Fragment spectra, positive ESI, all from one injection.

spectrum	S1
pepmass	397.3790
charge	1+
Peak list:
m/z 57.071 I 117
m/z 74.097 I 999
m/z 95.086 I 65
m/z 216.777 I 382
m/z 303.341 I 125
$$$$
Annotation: Tentative composition C24H49N2O2+. Estimated probability 0.81. RT 10.3 min.
Fragment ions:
  95.086 = C7H11+
  74.097 = C4H12N+
  57.071 = C4H9+
Ranked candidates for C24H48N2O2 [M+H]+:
  CCCCNC(=O)C(C)CC(O)C(N)CC1CCC(CCCC(C)(C)C)CC1 (25%)
  CCCCNC(=O)C(C)CC(O)C(N)CC1CCCC(CCCC(C)(C)C)C1 (7%)
  none of these (68%)

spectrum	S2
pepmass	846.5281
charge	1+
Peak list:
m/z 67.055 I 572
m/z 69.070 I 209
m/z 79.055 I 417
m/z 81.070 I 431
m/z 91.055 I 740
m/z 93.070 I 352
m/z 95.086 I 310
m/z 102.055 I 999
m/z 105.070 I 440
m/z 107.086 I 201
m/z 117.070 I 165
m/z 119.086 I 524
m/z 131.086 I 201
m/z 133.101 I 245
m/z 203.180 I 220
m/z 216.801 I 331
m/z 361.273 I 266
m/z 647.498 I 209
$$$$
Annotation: No confident formula. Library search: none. RT 10.4 min.

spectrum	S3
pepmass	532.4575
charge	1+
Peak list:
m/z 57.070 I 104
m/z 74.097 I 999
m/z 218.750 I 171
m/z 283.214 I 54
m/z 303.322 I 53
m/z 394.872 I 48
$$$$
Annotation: Ranked ion formulas (unconfirmed): C30H62NO6+, score 0.59. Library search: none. RT 11.1 min.

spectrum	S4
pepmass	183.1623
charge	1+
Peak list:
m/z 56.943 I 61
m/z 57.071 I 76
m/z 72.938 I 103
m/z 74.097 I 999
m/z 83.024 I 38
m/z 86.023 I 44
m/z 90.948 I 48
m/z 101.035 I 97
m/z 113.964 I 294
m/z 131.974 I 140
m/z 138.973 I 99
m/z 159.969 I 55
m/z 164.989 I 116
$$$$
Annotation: No confident formula. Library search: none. RT 11.0 min.

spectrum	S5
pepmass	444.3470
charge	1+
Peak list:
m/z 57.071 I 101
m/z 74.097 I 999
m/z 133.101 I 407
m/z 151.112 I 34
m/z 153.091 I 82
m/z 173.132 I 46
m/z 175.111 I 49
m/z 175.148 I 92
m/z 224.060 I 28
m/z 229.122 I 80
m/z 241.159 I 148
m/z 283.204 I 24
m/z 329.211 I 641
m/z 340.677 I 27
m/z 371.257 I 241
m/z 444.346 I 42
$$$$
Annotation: Likely formula C28H45NO3 ([M+H]+, ion C28H46NO3+). Estimated probability 0.81. RT 10.5 min.
Fragment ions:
  444.346 = C28H46NO3+ (precursor)
  241.159 = C17H21O+
  175.148 = C13H19+
  175.111 = C12H15O+
  173.132 = C13H17+
  153.091 = C9H13O2+
  133.101 = C10H13+
  74.097 = C4H12N+
  57.071 = C4H9+
Ranked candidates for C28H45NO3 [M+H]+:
  CC(C)CNC(=O)CCC(C)C1CCC2C3C(=O)CC4CC(=O)CCC4(C)C3CCC12C (in silico) (15%)
  CC1CC2NC(=O)C=CC2(C)C2CCC3(C)C(C(C)CCC(=O)OC(C)(C)C)CCC3C12 (3%)
  none of these (82%)

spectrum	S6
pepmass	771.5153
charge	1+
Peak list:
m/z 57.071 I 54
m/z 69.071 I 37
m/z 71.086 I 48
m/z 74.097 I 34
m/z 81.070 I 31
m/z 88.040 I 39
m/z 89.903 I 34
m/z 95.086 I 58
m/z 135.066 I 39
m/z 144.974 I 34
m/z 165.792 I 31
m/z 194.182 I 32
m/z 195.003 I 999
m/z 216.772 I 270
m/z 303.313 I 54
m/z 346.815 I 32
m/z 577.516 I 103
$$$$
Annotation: Tentative composition C40H77NaO10P+. RT 10.8 min.
Fragment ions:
  195.003 = C3H9NaO6P+
  95.086 = C7H11+
  71.086 = C5H11+
  57.071 = C4H9+

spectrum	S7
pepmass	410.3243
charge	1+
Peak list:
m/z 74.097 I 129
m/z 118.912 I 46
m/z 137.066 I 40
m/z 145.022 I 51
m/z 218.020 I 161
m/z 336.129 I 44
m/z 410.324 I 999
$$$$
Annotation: Composition C22H45NNaO4+; not identified further. Another ion of the same compound would help confirm this. RT 9.4 min.

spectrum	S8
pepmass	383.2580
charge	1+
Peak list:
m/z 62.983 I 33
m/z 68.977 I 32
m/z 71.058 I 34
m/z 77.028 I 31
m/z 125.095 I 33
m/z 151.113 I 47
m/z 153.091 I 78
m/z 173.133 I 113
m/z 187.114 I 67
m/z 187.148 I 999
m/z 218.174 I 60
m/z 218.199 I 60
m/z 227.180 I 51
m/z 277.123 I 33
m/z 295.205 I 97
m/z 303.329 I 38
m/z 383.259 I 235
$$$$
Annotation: Ranked ion formulas (unconfirmed): C25H35O3+, score 0.51. Under C25H35O3+: peaks explained: 227.180 C17H23+, 187.148 C14H19+, 173.133 C13H17+, 153.091 C9H13O2+, 151.113 C10H15O+. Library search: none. RT 10.6 min.

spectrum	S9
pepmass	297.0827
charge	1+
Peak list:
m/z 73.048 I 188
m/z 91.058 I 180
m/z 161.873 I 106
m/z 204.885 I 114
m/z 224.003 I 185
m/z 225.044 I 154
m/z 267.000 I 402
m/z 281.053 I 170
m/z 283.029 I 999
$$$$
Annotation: Reads as iron adduct ion (FeC10H25O4S+). Estimated probability 0.68. RT 6.6 min.

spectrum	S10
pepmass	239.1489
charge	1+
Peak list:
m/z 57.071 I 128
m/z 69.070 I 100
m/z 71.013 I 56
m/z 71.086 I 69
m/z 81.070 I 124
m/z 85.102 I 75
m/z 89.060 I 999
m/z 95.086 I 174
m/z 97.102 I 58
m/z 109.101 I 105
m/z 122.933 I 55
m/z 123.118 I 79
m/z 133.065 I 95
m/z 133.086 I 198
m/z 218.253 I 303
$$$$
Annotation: Tentative composition C10H23O6+. Possibly formed in the source. Estimated probability 0.74. RT 10.4 min.
Fragment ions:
  133.086 = C6H13O3+
  123.118 = C9H15+
  109.101 = C8H13+
  97.102 = C7H13+
  95.086 = C7H11+
  89.060 = C4H9O2+
  85.102 = C6H13+
  81.070 = C6H9+
  71.086 = C5H11+
  71.013 = C3H3O2+
  69.070 = C5H9+
  57.071 = C4H9+

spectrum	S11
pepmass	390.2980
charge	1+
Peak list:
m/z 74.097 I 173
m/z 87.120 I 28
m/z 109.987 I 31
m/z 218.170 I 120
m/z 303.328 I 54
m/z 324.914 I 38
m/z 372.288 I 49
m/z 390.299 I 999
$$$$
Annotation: Mass differences fit H2O to 372.288. No confident formula. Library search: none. RT 10.1 min.

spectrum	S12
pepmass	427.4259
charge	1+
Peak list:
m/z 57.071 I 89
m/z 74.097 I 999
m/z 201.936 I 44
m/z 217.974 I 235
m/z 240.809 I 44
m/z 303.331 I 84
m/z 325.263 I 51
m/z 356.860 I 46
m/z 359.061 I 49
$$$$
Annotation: Tentative composition C26H55N2O2+. A better scan would help confirm this. Estimated probability 0.70. RT 10.9 min.
Fragment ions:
  74.097 = C4H12N+
  57.071 = C4H9+

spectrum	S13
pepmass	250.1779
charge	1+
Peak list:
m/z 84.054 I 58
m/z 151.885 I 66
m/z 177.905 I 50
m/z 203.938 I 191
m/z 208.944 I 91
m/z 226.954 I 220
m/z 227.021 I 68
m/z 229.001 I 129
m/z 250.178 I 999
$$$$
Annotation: Reads as inorganic or metal-containing ion. A better scan would help confirm this. Estimated probability 0.78. RT 7.7 min.

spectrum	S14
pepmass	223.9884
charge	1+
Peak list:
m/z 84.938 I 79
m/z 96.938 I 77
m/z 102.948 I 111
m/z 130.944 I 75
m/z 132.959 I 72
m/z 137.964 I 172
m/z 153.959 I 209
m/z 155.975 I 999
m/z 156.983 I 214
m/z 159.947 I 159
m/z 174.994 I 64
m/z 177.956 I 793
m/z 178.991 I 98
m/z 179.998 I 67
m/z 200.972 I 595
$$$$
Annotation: Reads as inorganic or metal-containing ion. Estimated probability 0.80. RT 10.0 min.

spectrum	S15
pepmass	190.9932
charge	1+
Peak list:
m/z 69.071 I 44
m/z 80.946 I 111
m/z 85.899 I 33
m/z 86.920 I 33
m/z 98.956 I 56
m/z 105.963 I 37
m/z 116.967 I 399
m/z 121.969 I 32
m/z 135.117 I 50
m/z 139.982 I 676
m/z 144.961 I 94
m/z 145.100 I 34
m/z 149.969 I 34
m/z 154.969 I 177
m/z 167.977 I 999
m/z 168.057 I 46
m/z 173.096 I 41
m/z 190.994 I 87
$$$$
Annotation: Reads as inorganic or metal-containing ion. Estimated probability 0.80. RT 9.1 min.

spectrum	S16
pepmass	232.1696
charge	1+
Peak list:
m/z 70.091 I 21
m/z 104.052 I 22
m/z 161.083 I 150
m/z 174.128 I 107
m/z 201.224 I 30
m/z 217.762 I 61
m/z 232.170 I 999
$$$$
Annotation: Tentative composition C15H22NO+. Estimated probability 0.84. RT 10.4 min.
Fragment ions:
  232.170 = C15H22NO+ (precursor)
  174.128 = C12H16N+
  161.083 = C10H11NO+•

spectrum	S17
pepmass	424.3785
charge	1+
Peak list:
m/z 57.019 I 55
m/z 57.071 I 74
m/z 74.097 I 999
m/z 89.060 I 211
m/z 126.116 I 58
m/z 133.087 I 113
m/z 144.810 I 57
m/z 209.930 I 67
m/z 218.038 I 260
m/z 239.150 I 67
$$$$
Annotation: Tentative composition C26H50NO3+. Estimated probability 0.80. RT 10.9 min.
Fragment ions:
  74.097 = C4H12N+
  57.071 = C4H9+

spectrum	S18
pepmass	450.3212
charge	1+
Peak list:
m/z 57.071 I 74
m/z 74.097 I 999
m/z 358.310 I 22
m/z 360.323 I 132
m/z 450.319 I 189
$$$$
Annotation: Ranked ion formulas (unconfirmed): C26H44NO5+, score 0.56. Under C26H44NO5+: main product ions: 74.097 C4H12N+, 57.071 C4H9+. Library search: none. RT 10.6 min.

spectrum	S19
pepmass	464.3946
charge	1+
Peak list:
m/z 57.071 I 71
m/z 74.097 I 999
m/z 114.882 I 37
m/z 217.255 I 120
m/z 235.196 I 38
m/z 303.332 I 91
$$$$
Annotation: Tentative composition C25H54NO6+. Another ion of the same compound would help confirm this. Estimated probability 0.89. RT 10.6 min.
Fragment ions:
  74.097 = C4H12N+
  57.071 = C4H9+

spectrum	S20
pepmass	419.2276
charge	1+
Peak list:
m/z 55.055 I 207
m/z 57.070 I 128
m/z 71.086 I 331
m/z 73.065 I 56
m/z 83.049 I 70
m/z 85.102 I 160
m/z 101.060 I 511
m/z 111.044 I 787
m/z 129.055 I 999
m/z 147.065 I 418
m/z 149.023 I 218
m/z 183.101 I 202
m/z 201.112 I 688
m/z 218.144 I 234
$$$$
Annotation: Tentatively (AA-BD)2 linear, O=C(O)CCCCC(=O)OCCCCOC(=O)CCCCC(=O)OCCCCO or a related isomer (C20H34O9, [M+H]+). Estimated probability 0.58. RT 6.8 min.
Fragment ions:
  201.112 = C10H17O4+
  183.101 = C10H15O3+
  149.023 = C8H5O3+
  147.065 = C6H11O4+
  129.055 = C6H9O3+
  111.044 = C6H7O2+
  101.060 = C5H9O2+
  85.102 = C6H13+
  83.049 = C5H7O+
  73.065 = C4H9O+
  71.086 = C5H11+
  57.070 = C4H9+
  55.055 = C4H7+
Ranked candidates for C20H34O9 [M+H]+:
  (AA-BD)2 linear, O=C(O)CCCCC(=O)OCCCCOC(=O)CCCCC(=O)OCCCCO (24%)
  none of these (76%)

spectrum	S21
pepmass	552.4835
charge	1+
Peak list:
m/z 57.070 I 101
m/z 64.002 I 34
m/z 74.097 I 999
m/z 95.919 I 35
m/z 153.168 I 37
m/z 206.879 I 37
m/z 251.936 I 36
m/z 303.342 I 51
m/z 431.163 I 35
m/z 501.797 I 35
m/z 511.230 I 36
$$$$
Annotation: No confident formula. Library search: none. RT 11.1 min.

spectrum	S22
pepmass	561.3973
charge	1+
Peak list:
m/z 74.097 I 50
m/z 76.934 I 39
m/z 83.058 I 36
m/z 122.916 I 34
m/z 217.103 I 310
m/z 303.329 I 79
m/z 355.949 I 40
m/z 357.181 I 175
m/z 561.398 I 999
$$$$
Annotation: Tentative composition C28H58NaO9+. Another ion of the same compound would help confirm this. RT 10.5 min.

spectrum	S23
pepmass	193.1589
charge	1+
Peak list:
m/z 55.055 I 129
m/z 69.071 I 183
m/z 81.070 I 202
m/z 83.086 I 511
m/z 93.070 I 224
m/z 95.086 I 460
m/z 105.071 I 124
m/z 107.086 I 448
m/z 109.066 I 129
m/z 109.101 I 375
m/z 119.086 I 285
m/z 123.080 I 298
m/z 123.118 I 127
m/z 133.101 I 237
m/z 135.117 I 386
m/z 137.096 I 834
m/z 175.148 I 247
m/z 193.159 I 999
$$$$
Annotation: Likely formula C13H20O ([M+H]+, ion C13H21O+). Estimated probability 0.80. RT 9.9 min.
Fragment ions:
  193.159 = C13H21O+ (precursor)
  175.148 = C13H19+
  137.096 = C9H13O+
  135.117 = C10H15+
  133.101 = C10H13+
  123.118 = C9H15+
  123.080 = C8H11O+
  119.086 = C9H11+
  109.101 = C8H13+
  109.066 = C7H9O+
  107.086 = C8H11+
  105.071 = C8H9+
  95.086 = C7H11+
  93.070 = C7H9+
  83.086 = C6H11+
  81.070 = C6H9+
  69.071 = C5H9+
  55.055 = C4H7+
Ranked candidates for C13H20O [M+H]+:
  beta-ionone, CC(=O)C=CC1=C(C)CCCC1(C)C (29%)
  2-methyl-3-(2,6,6-trimethylcyclohex-2-en-1-yl)prop-2-enal, CC(C=O)=CC1C(C)=CCCC1(C)C (4%)
  3a,6-dimethyl-6a-propan-2-yl-3,4-dihydro-1H-pentalen-2-one, CC1=CCC2(C)CC(=O)CC12C(C)C (4%)
  CC(C)=C1CCC2(C)CC(=O)CC12C (3%)
  none of these (60%)

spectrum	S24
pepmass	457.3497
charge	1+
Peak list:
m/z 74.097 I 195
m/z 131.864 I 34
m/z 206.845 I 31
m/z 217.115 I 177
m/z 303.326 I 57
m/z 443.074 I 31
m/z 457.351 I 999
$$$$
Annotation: Tentative composition C24H50NaO6+. Another ion of the same compound would help confirm this. RT 11.0 min.

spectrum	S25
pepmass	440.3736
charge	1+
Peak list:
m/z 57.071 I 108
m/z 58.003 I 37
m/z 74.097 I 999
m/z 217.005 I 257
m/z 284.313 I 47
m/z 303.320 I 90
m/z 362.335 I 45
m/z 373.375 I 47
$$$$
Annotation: Tentative composition C26H50NO4+. Estimated probability 0.65. RT 10.3 min.
Fragment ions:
  74.097 = C4H12N+
  57.071 = C4H9+

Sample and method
Instrument: Q Exactive HF
Study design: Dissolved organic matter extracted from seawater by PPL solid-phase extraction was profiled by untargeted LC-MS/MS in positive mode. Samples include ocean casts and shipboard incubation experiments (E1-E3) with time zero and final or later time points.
This injection: run type: blank; method: LC-MS/MS positive mode, Q Exactive HF
Title: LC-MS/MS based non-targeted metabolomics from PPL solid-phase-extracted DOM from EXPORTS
